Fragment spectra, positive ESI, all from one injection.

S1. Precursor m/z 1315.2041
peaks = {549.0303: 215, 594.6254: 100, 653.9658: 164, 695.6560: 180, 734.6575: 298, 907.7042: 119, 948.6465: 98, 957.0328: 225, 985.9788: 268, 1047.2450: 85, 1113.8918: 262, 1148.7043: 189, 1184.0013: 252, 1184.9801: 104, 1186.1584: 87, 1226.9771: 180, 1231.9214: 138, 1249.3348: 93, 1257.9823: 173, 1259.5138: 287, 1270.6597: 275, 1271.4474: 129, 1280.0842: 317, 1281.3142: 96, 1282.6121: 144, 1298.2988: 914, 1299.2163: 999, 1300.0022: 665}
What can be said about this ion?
Best ion formula, uncertain: C90H156NO4+. This ion alone may not settle the call. Much of the strong signal is not assigned to this ion. Eluted at 1716 s.

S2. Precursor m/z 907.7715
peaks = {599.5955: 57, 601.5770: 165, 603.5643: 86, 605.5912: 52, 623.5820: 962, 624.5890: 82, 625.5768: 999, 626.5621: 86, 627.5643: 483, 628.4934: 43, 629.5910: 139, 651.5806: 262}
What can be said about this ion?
Ion formula C57H104NaO6+; adduct and structure open. This scan alone may not settle the call. Eluted at 1708 s.

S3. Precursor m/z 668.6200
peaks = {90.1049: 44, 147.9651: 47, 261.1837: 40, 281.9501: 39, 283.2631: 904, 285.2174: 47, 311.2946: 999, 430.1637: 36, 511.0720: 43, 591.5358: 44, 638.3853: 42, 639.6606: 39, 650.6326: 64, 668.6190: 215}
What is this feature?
Best ion formula, uncertain: C41H82NO5+. Eluted at 1712 s.
Peaks:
283.2631 = C18H35O2+
311.2946 = C20H39O2+
591.5358 = C38H71O4+ (C3H11NO lost)
668.6190 = C41H82NO5+ precursor

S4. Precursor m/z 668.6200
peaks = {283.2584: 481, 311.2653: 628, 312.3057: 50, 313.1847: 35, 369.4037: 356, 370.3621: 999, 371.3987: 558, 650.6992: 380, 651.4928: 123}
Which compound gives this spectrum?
Best ion formula, uncertain: C41H82NO5+. Much of the strong signal is not assigned to this ion. Eluted at 1712 s.

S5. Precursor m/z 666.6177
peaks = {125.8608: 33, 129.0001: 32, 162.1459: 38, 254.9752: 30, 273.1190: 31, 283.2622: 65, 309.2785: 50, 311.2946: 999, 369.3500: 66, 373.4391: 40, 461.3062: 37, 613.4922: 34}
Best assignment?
Ion C45H80NO2+, likely [M+NH4]+ of C45H76O2; structure open. Likely class: Steroids and steroid derivatives. Eluted at 1710 s.
Peaks:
283.2622 = C18H35O2+
309.2785 = C20H37O2+
311.2946 = C20H39O2+

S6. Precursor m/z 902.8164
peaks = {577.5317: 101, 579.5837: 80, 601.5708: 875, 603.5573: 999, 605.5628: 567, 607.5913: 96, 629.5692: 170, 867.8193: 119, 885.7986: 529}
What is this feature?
Best ion formula, uncertain: C57H108NO6+. Eluted at 1707 s.

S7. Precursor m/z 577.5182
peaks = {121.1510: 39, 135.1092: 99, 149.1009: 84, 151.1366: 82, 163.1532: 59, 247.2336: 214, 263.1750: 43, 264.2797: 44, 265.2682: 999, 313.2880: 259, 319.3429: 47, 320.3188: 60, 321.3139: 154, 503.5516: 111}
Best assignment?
Ion formula C37H69O4+; adduct and structure open. This scan alone may not settle the call. Eluted at 1701 s.

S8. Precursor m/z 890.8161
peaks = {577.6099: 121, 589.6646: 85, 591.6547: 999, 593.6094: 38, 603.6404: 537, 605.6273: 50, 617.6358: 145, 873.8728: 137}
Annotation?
Ion formula C56H108NO6+; adduct and structure open. This scan alone may not settle the call. Eluted at 1711 s.

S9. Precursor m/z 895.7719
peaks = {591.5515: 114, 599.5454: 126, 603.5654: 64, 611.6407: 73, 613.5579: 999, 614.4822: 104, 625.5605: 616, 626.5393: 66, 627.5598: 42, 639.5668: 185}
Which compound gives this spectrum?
Ion C56H104NaO6+, likely [M+Na]+ of C56H104O6; structure open. Likely class: Glycerolipids. This scan alone may not settle the call. Eluted at 1710 s.
Peaks:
613.5579 = C41H73O3+
639.5668 = C41H76NaO3+

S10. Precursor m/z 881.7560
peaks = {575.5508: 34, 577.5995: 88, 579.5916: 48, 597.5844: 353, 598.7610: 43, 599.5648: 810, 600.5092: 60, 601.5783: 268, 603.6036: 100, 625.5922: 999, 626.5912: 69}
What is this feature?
Ion C55H102NaO6+, likely [M+Na]+ of C55H102O6; structure open. Likely class: Glycerolipids. This scan alone may not settle the call. Eluted at 1701 s.
Peaks:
597.5844 = C38H77O4+
601.5783 = C37H77O5+
603.6036 = C39H80NaO2+

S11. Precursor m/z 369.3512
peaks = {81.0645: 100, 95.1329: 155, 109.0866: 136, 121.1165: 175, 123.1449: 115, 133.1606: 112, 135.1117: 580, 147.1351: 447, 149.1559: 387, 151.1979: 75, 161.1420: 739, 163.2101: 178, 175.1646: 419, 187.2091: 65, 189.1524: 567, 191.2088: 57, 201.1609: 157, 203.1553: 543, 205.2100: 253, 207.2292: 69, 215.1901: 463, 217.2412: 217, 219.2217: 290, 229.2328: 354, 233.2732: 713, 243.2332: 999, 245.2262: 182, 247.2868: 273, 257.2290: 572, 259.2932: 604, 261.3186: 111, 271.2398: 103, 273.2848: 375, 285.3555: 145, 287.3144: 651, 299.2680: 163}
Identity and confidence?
Ion formula C27H45+; adduct and structure open. This scan alone may not settle the call. Much of the strong signal is not assigned to this ion. Eluted at 1705 s.

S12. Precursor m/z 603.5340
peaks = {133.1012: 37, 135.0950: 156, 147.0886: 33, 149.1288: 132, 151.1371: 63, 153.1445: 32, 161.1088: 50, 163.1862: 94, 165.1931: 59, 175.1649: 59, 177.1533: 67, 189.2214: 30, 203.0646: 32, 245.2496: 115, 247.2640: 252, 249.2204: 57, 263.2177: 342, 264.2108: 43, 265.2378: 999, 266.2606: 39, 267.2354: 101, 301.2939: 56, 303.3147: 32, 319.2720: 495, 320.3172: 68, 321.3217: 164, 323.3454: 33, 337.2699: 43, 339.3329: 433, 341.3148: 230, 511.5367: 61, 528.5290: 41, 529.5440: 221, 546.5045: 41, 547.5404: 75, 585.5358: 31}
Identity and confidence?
Best ion formula, uncertain: C39H71O4+. Much of the strong signal is not assigned to this ion. Eluted at 1701 s.

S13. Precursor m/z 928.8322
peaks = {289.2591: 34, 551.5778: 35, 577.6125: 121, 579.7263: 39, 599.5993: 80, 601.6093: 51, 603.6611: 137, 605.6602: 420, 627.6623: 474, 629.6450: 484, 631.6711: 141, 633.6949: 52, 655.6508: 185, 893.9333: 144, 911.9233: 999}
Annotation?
Best ion formula, uncertain: C59H110NO6+. Eluted at 1708 s.

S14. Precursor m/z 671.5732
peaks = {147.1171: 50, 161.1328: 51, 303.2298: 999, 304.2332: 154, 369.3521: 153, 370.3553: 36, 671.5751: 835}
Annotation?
A weak lead: CE 18:2, C45H76O2, [M+Na]+. Eluted at 1709 s.
Peaks:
147.1171 = C11H15+
161.1328 = C12H17+
303.2298 = C18H32NaO2+
369.3521 = C27H45+
671.5751 = C45H76NaO2+ precursor

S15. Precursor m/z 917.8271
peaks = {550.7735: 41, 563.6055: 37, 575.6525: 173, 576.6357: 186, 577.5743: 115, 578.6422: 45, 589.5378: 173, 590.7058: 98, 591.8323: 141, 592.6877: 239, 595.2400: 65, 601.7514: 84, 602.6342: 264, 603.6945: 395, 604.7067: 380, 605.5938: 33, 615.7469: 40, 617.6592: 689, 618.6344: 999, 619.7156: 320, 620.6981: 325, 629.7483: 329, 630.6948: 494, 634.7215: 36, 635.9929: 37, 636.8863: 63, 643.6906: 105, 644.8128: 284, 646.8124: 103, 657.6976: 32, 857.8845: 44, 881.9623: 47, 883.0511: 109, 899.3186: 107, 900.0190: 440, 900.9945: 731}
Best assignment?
Best ion formula, uncertain: C57H109N2O6+. This ion alone may not settle the call. Eluted at 1701 s.

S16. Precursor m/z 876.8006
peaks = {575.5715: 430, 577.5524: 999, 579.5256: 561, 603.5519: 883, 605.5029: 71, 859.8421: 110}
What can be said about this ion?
Ion formula C55H106NO6+; adduct and structure open. This scan alone may not settle the call. Eluted at 1707 s.

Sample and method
Organism: Homo sapiens
Instrument: LTQ Velos ETD
Study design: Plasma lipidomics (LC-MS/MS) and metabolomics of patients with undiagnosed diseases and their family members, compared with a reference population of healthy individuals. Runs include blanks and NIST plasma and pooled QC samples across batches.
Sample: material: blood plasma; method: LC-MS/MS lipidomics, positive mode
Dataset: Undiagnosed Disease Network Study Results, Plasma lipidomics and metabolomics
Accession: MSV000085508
